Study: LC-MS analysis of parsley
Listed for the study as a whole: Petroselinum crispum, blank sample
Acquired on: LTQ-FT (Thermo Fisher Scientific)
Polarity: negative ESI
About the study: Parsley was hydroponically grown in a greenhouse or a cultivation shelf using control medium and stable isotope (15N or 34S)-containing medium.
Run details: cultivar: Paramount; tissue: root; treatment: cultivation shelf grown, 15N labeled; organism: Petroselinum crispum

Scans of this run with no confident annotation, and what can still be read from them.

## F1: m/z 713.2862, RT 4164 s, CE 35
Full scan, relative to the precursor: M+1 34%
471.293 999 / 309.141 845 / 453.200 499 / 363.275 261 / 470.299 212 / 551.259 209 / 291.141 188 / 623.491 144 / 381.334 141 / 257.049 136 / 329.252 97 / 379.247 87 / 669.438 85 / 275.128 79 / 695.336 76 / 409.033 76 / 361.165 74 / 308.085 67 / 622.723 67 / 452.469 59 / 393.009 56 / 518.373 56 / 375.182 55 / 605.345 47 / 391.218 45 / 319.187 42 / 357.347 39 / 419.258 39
Ranked ion formulas (unconfirmed): C41H43F2N2O5S- 0.26.

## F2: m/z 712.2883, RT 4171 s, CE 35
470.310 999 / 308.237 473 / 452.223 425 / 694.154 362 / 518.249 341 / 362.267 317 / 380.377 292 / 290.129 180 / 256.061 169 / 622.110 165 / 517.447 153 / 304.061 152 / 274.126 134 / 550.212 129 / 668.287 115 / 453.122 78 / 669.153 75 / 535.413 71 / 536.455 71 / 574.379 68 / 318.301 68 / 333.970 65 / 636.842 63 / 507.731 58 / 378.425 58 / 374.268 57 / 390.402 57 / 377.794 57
Unknown.

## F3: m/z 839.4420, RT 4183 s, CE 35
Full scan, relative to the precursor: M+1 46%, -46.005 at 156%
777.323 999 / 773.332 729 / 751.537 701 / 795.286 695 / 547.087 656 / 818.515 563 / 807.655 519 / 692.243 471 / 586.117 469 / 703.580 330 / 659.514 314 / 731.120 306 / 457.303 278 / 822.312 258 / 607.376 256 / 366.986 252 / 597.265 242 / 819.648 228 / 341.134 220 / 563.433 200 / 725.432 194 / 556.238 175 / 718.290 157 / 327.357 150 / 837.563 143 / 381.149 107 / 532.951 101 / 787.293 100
Best ion formula, uncertain: C43H67O16-. Some main peaks are unassigned, so the spectrum may be mixed.

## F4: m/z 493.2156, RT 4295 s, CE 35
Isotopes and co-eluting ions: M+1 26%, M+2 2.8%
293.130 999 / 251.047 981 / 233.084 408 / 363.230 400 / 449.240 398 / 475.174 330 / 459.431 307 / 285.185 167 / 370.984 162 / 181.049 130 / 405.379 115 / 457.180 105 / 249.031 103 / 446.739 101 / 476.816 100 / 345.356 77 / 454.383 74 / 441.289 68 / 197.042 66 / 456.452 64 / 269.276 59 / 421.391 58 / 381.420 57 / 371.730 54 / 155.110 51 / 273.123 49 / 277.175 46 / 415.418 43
Ranked ion formulas (unconfirmed): C28H33N2O4S- 0.11.

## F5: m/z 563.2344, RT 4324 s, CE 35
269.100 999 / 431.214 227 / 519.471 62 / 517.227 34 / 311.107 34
Ranked ion formulas (unconfirmed): C32H33F2N2O5- 0.99. If right, neutral C32H34F2N2O5, [M-H]-. The spectrum may be mixed.

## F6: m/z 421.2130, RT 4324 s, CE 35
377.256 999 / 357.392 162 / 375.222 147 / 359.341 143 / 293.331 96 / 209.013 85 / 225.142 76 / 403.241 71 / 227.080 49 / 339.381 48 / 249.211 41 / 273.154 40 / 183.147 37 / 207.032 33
Best ion formula, uncertain: C25H29N2O4-. Some main peaks are unassigned, so the spectrum may be mixed. The spectrum may be mixed.

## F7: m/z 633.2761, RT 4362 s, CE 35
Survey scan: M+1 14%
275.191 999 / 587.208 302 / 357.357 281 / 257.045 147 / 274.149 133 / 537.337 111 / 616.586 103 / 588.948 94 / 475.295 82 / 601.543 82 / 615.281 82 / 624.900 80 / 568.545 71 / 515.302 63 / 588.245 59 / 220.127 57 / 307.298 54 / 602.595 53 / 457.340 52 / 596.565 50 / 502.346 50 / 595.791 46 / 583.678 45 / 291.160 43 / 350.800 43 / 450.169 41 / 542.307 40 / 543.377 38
Ranked ion formulas (unconfirmed): C24H50N4O9PS2- 0.24.

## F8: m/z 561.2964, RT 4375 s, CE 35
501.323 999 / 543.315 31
Ranked ion formulas (unconfirmed): C31H46O7P- 0.09. The spectrum may be mixed.

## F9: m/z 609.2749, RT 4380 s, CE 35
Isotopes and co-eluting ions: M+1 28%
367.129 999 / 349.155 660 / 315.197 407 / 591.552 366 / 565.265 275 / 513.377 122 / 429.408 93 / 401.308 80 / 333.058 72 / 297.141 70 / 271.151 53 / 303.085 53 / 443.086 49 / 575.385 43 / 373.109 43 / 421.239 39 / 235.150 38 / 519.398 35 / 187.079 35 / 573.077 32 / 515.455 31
Ranked ion formulas (unconfirmed): C35H40F3N2O2S- 0.29.

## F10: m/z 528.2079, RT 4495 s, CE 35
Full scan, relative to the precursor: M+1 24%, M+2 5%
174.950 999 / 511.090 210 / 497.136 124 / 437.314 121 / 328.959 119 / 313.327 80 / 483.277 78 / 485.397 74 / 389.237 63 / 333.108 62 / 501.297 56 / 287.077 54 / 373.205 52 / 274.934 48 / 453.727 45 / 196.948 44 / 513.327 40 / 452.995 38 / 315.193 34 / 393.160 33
Ranked ion formulas (unconfirmed): C20H40N3O7P2S- 0.23.

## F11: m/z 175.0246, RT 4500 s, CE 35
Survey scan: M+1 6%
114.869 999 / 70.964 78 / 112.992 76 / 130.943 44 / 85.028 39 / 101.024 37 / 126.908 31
Composition C6H7O6-; not identified further. Some main peaks are unassigned, so the spectrum may be mixed.

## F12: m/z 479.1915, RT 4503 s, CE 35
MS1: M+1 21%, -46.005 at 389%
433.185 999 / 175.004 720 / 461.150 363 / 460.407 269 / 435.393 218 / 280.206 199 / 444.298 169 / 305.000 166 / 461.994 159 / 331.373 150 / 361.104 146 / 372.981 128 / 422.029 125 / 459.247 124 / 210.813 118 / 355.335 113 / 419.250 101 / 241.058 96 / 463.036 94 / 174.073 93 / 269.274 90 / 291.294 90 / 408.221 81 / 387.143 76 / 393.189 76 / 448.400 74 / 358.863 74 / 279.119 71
Best ion formula, uncertain: C24H31O10-. Some main peaks are unassigned, so the spectrum may be mixed.

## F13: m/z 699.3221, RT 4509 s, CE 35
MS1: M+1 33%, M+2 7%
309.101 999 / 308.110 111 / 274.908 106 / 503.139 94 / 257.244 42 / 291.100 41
Ranked ion formulas (unconfirmed): C28H52N4O14P- 0.24.

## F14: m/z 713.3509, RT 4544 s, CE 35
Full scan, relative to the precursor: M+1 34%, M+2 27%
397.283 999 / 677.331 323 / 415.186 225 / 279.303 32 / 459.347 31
Neutral losses: 2 H2O to 677.331.

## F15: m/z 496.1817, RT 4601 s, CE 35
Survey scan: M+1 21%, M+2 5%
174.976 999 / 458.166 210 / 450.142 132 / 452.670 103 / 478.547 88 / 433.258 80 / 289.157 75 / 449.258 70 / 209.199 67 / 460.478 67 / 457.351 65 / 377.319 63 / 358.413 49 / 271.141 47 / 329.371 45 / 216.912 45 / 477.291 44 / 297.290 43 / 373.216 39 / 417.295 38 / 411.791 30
Neutral losses: C2H6O to 450.142. Ranked ion formulas (unconfirmed): C23H30NO11- 0.49.

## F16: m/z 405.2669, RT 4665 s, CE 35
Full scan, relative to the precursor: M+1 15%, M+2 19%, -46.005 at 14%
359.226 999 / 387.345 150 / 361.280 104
Neutral losses: C2H6O to 359.226. Ranked ion formulas (unconfirmed): C21H41O5S- 0.10.

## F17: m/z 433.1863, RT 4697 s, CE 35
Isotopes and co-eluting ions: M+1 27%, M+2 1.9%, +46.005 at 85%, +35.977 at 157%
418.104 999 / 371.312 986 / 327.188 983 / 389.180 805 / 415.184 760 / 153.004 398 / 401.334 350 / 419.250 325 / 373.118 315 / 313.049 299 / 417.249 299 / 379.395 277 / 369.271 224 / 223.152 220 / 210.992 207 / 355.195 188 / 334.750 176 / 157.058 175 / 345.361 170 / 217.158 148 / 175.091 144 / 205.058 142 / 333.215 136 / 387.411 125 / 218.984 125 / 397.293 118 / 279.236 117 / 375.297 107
Best ion formula, uncertain: C23H29O8-. Some main peaks are unassigned, so the spectrum may be mixed.

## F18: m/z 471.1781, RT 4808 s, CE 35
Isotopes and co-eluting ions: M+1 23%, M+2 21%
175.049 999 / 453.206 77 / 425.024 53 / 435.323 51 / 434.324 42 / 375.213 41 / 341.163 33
Ranked ion formulas (unconfirmed): C25H31N2O3S2- 0.27.

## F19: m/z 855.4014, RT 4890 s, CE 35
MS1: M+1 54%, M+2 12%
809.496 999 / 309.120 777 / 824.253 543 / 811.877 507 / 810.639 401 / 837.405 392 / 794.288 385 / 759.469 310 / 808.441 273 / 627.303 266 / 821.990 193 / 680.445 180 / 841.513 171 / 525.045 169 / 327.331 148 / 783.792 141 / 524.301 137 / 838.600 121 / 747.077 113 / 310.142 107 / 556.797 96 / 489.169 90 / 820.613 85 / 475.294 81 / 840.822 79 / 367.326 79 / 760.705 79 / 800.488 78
Best ion formula, uncertain: C42H63O18-. Some main peaks are unassigned, so the spectrum may be mixed.
